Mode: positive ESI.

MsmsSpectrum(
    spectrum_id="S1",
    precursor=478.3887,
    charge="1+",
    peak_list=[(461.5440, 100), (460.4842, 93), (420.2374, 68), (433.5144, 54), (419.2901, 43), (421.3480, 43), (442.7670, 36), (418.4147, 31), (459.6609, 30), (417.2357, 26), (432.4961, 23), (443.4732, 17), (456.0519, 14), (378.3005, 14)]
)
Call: Ion formula probably C29H52NO4+. Much of the strong signal is not assigned to this ion. Observed at 4621 s.

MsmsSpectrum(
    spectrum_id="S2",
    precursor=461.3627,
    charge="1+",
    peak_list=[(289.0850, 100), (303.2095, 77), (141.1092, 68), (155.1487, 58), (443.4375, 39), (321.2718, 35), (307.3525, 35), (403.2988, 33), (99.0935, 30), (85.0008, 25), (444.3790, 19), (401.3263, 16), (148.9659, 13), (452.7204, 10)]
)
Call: Ion formula C29H49O4+; adduct and structure open. A better scan would help confirm this. Much of the strong signal is not assigned to this ion. Observed at 4653 s.

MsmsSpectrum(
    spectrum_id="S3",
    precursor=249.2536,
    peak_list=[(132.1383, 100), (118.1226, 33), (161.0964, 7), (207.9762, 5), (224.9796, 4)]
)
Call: Low-mass fragments fit 132.1383 C7H18NO+, 118.1226 C6H16NO+. Observed at 4596 s.

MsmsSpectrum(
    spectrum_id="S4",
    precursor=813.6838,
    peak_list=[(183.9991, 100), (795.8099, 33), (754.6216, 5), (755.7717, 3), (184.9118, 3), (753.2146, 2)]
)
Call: Ion formula probably C47H94N2O6P+. A better scan would help confirm this. Observed at 4625 s.

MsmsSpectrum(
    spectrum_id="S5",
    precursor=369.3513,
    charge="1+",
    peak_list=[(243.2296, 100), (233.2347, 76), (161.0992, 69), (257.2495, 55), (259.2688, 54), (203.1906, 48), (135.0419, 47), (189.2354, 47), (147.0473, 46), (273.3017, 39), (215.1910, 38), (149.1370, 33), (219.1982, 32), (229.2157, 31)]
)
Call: Ion formula C27H45+; adduct and structure open. A better scan would help confirm this. Much of the strong signal is not assigned to this ion. Observed at 4613 s.

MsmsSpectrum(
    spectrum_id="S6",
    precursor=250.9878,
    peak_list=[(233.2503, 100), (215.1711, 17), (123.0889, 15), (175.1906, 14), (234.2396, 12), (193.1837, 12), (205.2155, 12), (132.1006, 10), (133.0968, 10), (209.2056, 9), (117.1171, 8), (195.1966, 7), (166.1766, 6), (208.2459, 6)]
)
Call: Likely inorganic or metal-containing ion. A better scan would help confirm this. Observed at 4642 s.

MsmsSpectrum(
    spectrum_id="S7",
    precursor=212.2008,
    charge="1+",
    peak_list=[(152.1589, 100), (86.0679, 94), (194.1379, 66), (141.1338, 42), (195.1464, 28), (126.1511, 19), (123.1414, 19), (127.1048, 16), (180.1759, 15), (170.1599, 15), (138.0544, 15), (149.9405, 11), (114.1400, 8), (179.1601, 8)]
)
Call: Losses from the precursor: CH4O to 180.1759. Ion formula probably C13H26NO+. Much of the strong signal is not assigned to this ion. Observed at 4641 s.

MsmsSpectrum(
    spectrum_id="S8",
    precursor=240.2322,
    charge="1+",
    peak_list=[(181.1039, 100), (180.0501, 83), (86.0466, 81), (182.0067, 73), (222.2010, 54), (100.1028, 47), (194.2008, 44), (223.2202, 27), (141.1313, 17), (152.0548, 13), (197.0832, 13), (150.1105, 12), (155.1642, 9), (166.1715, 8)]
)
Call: Ion formula C15H30NO+; adduct and structure open. A better scan would help confirm this. Much of the strong signal is not assigned to this ion. Observed at 4650 s.

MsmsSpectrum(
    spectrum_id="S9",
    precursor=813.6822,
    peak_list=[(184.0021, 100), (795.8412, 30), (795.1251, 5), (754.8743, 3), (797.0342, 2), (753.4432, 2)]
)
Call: Ion formula probably C47H94N2O6P+. A better scan would help confirm this. Observed at 4564 s.

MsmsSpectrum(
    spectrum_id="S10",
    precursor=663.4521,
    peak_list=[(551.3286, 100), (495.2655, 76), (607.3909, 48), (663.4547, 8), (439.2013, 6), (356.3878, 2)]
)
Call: Losses from the precursor: C4H8 to 607.3909. Likely Tris(2,4-di-tert-butylphenyl)phosphate, CC(C)(C)c1ccc(OP(=O)(Oc2ccc(C(C)(C)C)cc2C(C)(C)C)Oc2ccc(C(C)(C)C)cc2C(C)(C)C)c(C(C)(C)C)c1 (C42H63O4P, [M+H]+). Class: Organic phosphoric acids and derivatives. Observed at 4632 s.
Structure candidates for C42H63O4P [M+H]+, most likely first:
Tris(2,4-di-tert-butylphenyl)phosphate, CC(C)(C)c1ccc(OP(=O)(Oc2ccc(C(C)(C)C)cc2C(C)(C)C)Oc2ccc(C(C)(C)C)cc2C(C)(C)C)c(C(C)(C)C)c1, p=0.80
tris(3,5-ditert-butylphenyl) phosphate, CC(C)(C)c1cc(OP(=O)(Oc2cc(C(C)(C)C)cc(C(C)(C)C)c2)Oc2cc(C(C)(C)C)cc(C(C)(C)C)c2)cc(C(C)(C)C)c1, p=0.04
other, p=0.16

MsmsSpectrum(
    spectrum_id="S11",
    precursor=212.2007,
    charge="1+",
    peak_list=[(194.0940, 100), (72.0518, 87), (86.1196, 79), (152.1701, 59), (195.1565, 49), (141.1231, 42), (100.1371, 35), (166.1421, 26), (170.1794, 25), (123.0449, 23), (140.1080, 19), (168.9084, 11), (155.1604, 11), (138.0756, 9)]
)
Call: Ion formula probably C13H26NO+. Much of the strong signal is not assigned to this ion. Observed at 4578 s.

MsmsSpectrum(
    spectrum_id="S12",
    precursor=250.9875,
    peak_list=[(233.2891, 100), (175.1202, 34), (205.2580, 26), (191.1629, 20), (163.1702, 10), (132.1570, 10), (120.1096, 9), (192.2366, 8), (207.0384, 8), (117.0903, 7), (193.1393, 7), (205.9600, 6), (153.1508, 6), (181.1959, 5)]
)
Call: Likely inorganic or metal-containing ion. A better scan would help confirm this. Observed at 4579 s.

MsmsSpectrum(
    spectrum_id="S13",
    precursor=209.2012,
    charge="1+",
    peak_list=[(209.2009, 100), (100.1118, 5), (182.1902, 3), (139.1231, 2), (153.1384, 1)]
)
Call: Losses from the precursor: HCN to 182.1902, C4H8 to 153.1384. C13H25N2+; most likely C13H24N2 as [M+H]+. No structure assigned. Observed at 4605 s.

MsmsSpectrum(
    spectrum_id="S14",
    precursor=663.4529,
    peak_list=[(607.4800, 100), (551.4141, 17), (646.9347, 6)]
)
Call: Ion formula C42H64O4P+; adduct and structure open. A better scan would help confirm this. Much of the strong signal is not assigned to this ion. Observed at 4573 s.

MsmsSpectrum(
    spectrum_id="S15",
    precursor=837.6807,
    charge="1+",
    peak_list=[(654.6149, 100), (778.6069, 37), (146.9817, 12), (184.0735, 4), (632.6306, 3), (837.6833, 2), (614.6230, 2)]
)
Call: Losses from the precursor: C3H9N to 778.6069. Probably SM 42:1;O2, C47H95N2O6P, as [M+Na]+. Observed at 4657 s.

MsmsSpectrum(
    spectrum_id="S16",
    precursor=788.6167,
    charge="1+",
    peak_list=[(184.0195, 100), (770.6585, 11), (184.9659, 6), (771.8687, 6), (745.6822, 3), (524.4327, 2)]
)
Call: Ion formula probably C44H87NO8P+. Observed at 4594 s.

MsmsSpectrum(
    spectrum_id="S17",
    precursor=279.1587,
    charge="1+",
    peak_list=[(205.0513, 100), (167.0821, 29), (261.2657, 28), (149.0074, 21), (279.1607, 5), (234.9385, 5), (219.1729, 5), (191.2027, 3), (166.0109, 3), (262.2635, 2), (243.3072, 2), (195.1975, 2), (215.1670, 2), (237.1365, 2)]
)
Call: Ion formula C16H23O4+; adduct and structure open. A better scan would help confirm this. Much of the strong signal is not assigned to this ion. Observed at 4590 s.

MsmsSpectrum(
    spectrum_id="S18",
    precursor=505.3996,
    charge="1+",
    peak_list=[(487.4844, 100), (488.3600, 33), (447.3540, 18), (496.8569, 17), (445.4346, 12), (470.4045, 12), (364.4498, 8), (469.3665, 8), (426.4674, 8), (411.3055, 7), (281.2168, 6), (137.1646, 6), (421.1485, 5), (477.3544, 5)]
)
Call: Ion formula probably C30H53N2O4+. A better scan would help confirm this. Observed at 4657 s.

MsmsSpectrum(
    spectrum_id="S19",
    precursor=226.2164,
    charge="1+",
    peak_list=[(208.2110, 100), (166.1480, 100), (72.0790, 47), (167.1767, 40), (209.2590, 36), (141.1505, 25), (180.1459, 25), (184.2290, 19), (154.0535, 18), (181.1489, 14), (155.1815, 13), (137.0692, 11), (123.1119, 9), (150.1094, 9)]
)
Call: Ion formula probably C14H28NO+. Much of the strong signal is not assigned to this ion. Observed at 4620 s.

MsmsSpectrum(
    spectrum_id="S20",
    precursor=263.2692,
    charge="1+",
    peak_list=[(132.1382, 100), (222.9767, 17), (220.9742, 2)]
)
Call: Ion formula probably C14H35N2O2+. Observed at 4568 s.

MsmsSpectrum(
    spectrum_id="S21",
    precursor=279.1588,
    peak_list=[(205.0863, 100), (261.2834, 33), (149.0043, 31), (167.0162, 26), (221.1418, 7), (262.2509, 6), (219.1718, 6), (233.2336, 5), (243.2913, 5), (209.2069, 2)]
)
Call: Ion formula probably C16H23O4+. Observed at 4651 s.

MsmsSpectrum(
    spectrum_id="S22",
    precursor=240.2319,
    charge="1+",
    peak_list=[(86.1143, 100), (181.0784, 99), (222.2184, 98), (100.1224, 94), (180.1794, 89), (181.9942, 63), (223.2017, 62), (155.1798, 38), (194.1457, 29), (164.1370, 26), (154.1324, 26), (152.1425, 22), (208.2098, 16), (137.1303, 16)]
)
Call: C15H30NO+; most likely C15H29NO as [M+H]+. No structure assigned. Much of the strong signal is not assigned to this ion. Observed at 4586 s.

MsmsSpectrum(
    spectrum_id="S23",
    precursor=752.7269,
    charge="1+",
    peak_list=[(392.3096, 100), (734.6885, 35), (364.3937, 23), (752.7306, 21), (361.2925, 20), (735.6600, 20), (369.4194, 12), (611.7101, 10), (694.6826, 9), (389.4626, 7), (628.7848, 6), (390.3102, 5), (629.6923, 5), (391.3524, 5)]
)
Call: Ion formula C51H94NO2+; adduct and structure open. A better scan would help confirm this. Observed at 4562 s.

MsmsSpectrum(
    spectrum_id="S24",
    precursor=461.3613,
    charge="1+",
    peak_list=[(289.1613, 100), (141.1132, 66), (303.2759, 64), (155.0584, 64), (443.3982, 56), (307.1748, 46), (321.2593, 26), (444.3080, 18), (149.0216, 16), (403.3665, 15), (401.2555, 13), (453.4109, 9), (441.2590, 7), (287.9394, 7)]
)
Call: Ion formula probably C29H49O4+. A better scan would help confirm this. Much of the strong signal is not assigned to this ion. Observed at 4589 s.

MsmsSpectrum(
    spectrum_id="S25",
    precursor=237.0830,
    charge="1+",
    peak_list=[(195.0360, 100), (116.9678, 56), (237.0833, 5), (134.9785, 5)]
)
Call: Probably not a sample metabolite as such: calcium adduct ion, CaC8H21O3S+. Observed at 4647 s.

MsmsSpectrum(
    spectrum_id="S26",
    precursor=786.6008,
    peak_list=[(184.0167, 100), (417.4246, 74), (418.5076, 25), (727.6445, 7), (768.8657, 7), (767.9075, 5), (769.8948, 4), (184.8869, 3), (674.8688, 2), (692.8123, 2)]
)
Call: Ion formula probably C44H85NO8P+. Observed at 4617 s.

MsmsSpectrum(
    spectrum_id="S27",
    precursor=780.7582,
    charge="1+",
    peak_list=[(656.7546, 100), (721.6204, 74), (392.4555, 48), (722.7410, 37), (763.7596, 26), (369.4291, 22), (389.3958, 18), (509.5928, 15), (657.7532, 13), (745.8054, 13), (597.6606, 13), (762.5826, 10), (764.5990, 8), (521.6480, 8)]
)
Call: Ion formula probably C53H98NO2+. Much of the strong signal is not assigned to this ion. Observed at 4622 s.

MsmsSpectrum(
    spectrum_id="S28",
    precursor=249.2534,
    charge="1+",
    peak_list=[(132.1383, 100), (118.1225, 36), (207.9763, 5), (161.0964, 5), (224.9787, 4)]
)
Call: Low-mass fragments fit 132.1383 C7H18NO+, 118.1225 C6H16NO+. Observed at 4654 s.

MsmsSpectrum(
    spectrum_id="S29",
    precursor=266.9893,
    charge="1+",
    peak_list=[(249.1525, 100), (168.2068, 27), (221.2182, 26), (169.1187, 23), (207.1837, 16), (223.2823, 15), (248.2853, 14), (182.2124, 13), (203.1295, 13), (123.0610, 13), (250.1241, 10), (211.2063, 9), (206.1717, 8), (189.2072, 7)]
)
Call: Likely inorganic or metal-containing ion. A better scan would help confirm this. Observed at 4603 s.

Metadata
Organism or sample type: Homo sapiens
MS platform: LTQ Orbitrap Velos
Treatment: mock infection (no virus)
Time: 36 h
Material: primary lung fibroblasts
Method: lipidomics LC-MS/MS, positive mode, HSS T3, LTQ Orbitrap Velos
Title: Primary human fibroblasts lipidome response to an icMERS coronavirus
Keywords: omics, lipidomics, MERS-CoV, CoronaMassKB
